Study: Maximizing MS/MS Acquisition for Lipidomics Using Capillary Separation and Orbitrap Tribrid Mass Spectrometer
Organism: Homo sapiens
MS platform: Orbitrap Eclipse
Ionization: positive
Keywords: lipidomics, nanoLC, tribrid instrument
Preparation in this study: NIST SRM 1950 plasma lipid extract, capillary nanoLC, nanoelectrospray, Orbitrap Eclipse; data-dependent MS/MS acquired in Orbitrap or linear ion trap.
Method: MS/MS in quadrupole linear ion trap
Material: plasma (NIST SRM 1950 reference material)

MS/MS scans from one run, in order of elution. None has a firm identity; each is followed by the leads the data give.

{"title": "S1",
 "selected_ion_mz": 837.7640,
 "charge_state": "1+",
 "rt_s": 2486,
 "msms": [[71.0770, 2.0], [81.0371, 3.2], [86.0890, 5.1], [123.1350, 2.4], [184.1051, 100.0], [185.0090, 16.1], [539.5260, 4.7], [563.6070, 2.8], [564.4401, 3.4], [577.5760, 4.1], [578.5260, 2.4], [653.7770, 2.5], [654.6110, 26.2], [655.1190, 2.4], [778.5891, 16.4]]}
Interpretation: Ion formula probably C51H101N2O6+. Another ion of the same compound would help confirm this. Much of the strong signal is not assigned to this ion.

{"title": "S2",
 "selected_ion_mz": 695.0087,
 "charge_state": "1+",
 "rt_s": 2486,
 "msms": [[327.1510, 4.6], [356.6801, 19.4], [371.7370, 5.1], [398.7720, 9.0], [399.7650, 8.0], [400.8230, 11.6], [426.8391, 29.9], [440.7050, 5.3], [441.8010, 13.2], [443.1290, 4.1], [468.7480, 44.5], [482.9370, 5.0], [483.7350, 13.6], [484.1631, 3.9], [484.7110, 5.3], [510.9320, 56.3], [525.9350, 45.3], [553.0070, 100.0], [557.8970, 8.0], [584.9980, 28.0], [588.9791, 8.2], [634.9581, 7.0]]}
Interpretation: Likely inorganic or metal-containing ion. (p = 0.65)

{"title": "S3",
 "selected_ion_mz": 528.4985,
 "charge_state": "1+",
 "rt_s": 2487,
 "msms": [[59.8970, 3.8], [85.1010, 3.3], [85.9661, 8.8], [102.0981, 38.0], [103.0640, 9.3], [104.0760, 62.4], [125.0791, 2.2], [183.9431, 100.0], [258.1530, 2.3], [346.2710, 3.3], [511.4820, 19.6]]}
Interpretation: Ion formula probably C32H66NO4+. A better scan would help confirm this. Much of the strong signal is not assigned to this ion.

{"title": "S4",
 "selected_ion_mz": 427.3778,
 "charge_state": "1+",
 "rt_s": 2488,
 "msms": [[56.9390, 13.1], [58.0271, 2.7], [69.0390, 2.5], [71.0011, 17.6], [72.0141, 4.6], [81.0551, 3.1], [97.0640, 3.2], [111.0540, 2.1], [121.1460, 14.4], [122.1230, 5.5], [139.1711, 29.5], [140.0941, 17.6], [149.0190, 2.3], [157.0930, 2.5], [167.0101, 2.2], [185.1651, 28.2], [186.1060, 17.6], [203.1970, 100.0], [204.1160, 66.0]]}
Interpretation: Ion formula C26H51O4+; adduct and structure open. A better scan would help confirm this. Much of the strong signal is not assigned to this ion.

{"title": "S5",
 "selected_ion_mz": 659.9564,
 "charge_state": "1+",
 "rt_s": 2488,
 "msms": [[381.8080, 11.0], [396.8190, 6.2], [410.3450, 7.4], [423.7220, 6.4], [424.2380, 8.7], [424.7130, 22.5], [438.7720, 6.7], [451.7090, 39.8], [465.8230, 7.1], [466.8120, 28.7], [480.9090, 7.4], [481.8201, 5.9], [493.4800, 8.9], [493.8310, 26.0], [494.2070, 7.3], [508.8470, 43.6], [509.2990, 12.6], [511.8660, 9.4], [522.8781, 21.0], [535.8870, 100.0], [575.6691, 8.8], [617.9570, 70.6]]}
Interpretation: Likely inorganic or metal-containing ion. (p = 0.65)

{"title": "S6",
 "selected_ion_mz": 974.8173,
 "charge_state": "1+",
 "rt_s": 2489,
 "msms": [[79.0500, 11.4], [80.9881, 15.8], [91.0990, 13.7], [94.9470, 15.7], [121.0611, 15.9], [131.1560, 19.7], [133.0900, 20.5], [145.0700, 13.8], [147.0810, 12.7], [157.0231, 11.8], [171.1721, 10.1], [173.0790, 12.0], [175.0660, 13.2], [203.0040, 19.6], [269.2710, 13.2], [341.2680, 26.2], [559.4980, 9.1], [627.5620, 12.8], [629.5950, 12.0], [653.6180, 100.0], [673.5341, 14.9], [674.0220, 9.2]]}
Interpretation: Ion formula probably C63H108NO6+.

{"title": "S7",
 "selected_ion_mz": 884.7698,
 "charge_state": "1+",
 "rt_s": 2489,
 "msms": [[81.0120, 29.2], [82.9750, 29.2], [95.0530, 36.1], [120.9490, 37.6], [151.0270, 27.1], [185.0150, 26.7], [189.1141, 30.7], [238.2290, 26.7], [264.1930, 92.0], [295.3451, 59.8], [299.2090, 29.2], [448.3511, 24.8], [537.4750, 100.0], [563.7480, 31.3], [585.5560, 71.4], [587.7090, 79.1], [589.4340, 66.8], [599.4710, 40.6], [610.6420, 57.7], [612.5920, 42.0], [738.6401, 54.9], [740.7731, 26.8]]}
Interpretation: Ion formula C56H102NO6+; adduct and structure open.

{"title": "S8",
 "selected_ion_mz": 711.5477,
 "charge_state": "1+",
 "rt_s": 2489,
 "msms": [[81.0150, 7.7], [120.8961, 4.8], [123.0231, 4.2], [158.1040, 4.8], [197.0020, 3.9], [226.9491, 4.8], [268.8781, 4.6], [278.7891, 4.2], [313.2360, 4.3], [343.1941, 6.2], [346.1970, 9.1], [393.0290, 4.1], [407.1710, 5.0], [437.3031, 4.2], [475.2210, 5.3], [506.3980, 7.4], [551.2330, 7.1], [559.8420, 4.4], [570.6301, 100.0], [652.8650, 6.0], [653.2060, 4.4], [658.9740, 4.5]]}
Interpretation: Ion formula probably C47H76KO2+. Another ion of the same compound would help confirm this. Much of the strong signal is not assigned to this ion.

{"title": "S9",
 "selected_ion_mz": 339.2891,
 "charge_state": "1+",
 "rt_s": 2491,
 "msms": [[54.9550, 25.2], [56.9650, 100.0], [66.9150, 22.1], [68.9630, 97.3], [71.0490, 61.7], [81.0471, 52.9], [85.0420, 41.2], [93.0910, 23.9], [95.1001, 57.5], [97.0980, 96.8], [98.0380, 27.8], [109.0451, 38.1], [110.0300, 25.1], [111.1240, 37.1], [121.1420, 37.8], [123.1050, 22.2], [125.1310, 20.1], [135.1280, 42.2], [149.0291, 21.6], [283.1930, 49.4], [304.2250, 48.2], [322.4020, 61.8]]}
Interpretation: Not annotated.

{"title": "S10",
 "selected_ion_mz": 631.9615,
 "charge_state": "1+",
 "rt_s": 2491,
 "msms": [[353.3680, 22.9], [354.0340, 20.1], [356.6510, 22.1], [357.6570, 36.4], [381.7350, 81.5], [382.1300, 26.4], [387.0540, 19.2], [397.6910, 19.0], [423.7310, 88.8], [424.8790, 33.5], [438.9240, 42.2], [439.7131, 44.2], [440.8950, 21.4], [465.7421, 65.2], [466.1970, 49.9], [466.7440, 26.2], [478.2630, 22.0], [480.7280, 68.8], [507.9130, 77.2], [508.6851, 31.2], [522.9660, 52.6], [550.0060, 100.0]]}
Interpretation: Likely inorganic or metal-containing ion. (p = 0.65)

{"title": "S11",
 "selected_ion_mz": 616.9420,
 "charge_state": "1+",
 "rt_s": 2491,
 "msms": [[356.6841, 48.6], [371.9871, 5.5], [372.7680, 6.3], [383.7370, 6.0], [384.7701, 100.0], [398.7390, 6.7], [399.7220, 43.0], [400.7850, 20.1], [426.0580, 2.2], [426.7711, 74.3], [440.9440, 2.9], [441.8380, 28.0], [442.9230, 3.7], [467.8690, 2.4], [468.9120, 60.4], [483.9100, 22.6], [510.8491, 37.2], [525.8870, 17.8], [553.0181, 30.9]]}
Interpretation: Likely inorganic or metal-containing ion. (p = 0.65)

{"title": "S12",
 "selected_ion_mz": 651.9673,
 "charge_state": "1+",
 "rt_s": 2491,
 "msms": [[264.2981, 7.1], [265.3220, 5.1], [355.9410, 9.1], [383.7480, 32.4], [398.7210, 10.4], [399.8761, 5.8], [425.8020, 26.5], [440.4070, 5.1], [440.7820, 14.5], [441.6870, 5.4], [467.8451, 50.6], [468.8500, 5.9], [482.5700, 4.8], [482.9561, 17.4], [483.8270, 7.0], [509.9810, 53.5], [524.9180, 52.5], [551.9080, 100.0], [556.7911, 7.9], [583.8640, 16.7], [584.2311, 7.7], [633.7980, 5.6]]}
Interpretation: Likely inorganic or metal-containing ion. (p = 0.65)

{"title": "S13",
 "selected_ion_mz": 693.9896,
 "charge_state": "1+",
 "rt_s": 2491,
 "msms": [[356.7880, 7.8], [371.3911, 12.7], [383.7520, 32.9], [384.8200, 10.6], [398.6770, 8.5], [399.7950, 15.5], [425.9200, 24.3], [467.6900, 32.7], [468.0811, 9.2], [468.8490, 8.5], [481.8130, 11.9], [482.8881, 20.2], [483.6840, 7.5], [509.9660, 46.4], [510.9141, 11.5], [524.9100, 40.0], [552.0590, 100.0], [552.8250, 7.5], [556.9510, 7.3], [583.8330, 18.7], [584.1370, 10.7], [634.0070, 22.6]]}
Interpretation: Likely inorganic or metal-containing ion. (p = 0.65)

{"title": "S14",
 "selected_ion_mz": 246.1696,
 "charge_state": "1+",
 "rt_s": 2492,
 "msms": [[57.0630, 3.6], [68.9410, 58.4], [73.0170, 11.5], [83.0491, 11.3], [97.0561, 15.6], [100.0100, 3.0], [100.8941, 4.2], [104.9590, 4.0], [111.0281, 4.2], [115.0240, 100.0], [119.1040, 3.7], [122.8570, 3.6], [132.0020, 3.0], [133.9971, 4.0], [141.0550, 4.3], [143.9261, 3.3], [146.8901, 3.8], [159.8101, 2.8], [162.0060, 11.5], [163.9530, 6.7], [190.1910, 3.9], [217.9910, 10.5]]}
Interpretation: Ion formula probably C12H24NO4+. A better scan would help confirm this. Much of the strong signal is not assigned to this ion.

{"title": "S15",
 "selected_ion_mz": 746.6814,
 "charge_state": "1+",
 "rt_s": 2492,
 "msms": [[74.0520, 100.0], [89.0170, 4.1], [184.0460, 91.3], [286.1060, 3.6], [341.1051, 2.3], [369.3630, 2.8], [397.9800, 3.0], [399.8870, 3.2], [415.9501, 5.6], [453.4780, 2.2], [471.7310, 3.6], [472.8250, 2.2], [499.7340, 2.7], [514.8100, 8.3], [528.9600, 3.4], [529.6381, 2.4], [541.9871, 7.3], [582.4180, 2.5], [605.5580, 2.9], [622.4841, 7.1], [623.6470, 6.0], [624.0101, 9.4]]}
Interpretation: Ion formula probably C51H88NO2+. Much of the strong signal is not assigned to this ion.

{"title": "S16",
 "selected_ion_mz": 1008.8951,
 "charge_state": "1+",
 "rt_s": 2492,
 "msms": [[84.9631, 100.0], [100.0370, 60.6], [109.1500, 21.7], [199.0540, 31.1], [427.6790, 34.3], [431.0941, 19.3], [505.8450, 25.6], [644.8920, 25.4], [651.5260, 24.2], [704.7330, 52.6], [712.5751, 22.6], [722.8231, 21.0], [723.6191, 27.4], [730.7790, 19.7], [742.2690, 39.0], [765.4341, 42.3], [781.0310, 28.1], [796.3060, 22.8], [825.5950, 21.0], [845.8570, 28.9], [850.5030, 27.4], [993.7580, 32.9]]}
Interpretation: Ion formula probably C65H118NO6+. Much of the strong signal is not assigned to this ion.

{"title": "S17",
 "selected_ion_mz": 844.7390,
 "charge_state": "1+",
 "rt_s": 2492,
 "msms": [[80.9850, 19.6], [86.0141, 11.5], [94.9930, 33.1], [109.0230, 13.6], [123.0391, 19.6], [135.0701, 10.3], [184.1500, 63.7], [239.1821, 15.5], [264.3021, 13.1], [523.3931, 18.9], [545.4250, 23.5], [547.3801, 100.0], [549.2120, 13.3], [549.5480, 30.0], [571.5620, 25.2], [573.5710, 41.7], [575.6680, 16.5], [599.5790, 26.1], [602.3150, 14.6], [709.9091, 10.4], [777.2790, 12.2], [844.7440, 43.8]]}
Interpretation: Ion formula probably C53H98NO6+. Much of the strong signal is not assigned to this ion.

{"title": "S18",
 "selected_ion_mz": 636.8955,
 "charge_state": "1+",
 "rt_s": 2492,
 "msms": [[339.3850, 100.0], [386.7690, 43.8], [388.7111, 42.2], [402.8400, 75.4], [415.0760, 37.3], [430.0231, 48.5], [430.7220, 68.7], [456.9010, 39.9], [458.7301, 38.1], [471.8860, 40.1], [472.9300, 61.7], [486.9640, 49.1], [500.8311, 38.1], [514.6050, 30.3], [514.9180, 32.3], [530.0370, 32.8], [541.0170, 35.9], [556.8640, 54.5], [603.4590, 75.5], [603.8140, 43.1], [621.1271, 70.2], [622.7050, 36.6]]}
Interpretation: Likely inorganic or metal-containing ion. (p = 0.65)

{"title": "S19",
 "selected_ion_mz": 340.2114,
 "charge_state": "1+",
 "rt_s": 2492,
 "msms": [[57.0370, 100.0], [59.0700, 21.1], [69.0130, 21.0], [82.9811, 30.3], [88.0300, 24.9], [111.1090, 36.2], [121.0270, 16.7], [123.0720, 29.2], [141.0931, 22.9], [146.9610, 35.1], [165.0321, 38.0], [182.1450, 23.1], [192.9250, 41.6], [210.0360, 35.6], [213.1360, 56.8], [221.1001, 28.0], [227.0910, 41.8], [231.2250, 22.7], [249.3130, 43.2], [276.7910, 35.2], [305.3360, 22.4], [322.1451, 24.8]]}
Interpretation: Unassigned.

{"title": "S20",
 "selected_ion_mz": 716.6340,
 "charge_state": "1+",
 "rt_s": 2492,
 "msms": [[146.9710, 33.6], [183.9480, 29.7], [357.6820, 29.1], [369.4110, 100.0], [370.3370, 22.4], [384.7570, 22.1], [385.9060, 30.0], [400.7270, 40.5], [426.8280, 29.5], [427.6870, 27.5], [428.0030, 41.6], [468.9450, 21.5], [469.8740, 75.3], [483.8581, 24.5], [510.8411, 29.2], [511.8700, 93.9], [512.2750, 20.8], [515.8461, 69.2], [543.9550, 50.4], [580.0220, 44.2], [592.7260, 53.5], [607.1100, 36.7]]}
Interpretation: Ion formula C49H82NO2+; adduct and structure open. A better scan would help confirm this. Much of the strong signal is not assigned to this ion.

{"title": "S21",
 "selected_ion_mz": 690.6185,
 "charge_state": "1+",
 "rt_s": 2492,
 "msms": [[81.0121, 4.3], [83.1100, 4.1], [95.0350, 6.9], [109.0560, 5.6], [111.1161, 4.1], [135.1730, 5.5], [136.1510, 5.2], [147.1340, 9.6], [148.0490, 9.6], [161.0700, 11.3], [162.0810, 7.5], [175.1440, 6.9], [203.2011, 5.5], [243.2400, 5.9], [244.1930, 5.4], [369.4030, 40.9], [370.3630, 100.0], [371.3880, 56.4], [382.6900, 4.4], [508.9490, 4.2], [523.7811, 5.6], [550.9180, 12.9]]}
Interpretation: Ion formula probably C47H80NO2+.

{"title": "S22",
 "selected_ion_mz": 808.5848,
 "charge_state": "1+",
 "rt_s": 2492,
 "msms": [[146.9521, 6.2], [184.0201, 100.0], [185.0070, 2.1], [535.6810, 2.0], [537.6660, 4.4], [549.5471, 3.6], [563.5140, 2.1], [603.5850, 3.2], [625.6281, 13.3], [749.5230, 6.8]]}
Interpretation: Ion formula probably C46H83NO8P+.
